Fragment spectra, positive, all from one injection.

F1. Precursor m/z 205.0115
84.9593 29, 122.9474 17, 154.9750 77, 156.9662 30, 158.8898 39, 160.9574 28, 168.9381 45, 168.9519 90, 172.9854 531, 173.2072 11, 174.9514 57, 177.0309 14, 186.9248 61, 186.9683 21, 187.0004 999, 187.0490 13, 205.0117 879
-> Candidate ion formulas, none certain: C5H6ClN4O3+ 0.36. Losses from the precursor: H2O to 187.0004, CH4O to 172.9854. RT 23.7 min.

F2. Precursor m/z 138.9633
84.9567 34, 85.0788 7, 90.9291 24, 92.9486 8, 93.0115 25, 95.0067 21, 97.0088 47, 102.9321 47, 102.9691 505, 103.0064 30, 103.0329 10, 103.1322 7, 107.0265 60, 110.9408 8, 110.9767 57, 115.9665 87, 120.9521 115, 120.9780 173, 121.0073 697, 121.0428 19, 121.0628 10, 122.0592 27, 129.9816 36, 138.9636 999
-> Reads as inorganic or metal-containing ion. Confidence 0.80. RT 23.8 min.

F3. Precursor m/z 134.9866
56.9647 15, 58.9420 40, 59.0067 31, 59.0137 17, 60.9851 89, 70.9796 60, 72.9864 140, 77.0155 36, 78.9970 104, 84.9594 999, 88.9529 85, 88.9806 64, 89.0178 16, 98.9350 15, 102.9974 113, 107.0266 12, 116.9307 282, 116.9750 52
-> Reads as inorganic or metal-containing ion. Confidence 0.80. RT 23.8 min.

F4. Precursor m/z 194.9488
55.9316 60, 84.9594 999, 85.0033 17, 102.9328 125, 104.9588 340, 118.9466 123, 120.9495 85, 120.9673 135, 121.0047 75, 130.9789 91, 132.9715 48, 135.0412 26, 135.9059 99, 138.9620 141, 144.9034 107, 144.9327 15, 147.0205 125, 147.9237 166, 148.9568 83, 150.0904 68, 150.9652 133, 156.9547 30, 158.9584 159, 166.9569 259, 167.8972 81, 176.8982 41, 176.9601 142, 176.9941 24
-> Reads as inorganic or metal-containing ion. Confidence 0.65. RT 24.1 min.

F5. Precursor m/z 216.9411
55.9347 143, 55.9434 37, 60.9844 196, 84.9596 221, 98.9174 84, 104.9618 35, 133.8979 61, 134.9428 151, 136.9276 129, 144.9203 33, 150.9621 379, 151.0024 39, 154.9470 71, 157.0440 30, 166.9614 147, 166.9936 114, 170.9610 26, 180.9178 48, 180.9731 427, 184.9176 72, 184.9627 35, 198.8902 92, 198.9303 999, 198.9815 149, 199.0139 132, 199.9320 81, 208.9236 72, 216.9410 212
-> Reads as inorganic or metal-containing ion. Confidence 0.65. RT 24.1 min.

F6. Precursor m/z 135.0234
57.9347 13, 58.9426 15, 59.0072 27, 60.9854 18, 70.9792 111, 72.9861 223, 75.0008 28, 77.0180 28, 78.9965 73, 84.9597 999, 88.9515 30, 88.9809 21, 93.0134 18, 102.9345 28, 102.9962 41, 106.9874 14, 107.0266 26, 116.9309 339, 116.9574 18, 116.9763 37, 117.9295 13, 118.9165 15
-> Reads as inorganic or metal-containing ion. Confidence 0.80. RT 24.1 min.

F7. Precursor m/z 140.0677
55.9459 237, 80.9947 91 <C2H2NaO2+ (loss of C3H9N)>, 81.0538 116, 85.9599 130, 92.9979 96, 96.0782 999 <C4H11NNa+ (loss of CO2)>, 97.8797 18, 101.9518 24, 103.9950 263, 104.0137 46, 104.0491 11, 121.9519 97, 122.0580 90, 140.0686 940 <precursor>
-> Ion C5H11NNaO2+, likely [M+Na]+ of C5H11NO2; structure open. Confidence 0.76. RT 24.1 min.

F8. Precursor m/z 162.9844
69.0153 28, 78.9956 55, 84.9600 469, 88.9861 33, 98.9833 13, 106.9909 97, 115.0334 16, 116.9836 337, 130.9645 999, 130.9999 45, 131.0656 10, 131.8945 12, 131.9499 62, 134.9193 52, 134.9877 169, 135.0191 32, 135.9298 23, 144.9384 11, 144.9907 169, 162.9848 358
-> Reads as inorganic or metal-containing ion. Confidence 0.80. RT 24.2 min.

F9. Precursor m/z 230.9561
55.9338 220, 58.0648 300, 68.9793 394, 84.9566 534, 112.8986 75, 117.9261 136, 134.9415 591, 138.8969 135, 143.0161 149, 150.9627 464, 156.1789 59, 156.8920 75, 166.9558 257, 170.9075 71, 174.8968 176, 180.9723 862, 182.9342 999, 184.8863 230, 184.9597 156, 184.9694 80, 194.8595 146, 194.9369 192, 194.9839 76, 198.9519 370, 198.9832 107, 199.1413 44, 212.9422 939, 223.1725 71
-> Reads as inorganic or metal-containing ion. Confidence 0.65. RT 24.2 min.

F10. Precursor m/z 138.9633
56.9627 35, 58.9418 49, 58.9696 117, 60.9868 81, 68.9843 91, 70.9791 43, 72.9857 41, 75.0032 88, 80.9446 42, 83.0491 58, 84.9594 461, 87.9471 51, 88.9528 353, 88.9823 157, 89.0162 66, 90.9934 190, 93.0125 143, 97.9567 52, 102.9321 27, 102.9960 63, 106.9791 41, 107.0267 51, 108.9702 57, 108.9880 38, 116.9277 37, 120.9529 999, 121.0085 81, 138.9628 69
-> Reads as inorganic or metal-containing ion. Confidence 0.80. RT 24.3 min.

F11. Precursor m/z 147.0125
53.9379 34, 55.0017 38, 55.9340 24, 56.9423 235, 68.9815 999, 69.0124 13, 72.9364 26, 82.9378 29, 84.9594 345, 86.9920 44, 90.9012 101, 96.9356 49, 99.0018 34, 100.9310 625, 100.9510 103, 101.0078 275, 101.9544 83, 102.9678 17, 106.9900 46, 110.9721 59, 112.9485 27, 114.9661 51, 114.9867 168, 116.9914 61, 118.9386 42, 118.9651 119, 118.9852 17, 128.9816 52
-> Reads as inorganic or metal-containing ion. Confidence 0.80. RT 24.3 min.

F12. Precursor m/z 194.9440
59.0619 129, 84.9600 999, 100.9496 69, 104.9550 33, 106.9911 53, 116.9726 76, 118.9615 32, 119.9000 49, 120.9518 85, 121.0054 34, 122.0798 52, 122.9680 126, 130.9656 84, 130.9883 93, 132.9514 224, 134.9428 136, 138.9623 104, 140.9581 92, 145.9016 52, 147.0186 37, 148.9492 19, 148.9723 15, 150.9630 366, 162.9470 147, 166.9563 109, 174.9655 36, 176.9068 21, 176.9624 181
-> Reads as inorganic or metal-containing ion. Confidence 0.65. RT 24.4 min.

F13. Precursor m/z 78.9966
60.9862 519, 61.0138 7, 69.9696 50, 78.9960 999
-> Reads as inorganic or metal-containing ion. Confidence 0.80. RT 24.4 min.

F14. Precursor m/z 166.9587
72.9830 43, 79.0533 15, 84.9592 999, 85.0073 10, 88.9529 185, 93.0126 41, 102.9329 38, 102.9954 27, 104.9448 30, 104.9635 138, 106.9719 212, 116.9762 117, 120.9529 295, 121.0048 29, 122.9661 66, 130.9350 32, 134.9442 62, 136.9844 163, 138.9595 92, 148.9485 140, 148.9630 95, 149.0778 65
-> Reads as inorganic or metal-containing ion. Confidence 0.80. RT 24.5 min.

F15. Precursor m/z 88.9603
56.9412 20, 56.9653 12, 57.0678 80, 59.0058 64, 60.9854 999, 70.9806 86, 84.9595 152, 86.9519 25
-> Reads as inorganic or metal-containing ion. Confidence 0.80. RT 24.5 min.

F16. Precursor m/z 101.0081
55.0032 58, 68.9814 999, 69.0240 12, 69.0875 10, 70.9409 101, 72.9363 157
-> Reads as inorganic or metal-containing ion. Confidence 0.80. RT 24.6 min.

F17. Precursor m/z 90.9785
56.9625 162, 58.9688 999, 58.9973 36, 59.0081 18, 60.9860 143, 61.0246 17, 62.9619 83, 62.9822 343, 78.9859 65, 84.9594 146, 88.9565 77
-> Reads as inorganic or metal-containing ion. Confidence 0.80. RT 24.6 min.

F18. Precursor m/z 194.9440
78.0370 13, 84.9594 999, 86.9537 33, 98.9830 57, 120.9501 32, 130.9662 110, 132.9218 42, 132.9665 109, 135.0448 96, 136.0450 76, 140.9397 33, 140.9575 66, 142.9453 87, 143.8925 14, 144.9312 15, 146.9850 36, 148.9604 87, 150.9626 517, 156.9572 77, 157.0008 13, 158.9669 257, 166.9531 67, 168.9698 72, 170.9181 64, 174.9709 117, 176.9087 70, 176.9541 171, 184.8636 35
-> Reads as inorganic or metal-containing ion. Confidence 0.65. RT 25.0 min.

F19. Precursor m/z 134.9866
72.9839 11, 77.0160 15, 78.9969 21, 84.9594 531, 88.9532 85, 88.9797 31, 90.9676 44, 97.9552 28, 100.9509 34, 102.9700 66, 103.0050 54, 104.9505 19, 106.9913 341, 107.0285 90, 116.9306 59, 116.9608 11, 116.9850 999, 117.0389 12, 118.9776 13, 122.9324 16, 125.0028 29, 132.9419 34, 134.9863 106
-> Reads as inorganic or metal-containing ion. Confidence 0.80. RT 25.0 min.

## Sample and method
Organism or sample type: Mus musculus
Mass spectrometer: 6545 Q-TOF LC/MS
This injection: health: ARDS; treatment: ARDS, engineered EVs (IL10); latitude and longitude as deposited: 40.00 N, 83.02 W; extract: chloroform-methanol-water (1:3:1); material: bronchoalveolar lavage fluid
Dataset: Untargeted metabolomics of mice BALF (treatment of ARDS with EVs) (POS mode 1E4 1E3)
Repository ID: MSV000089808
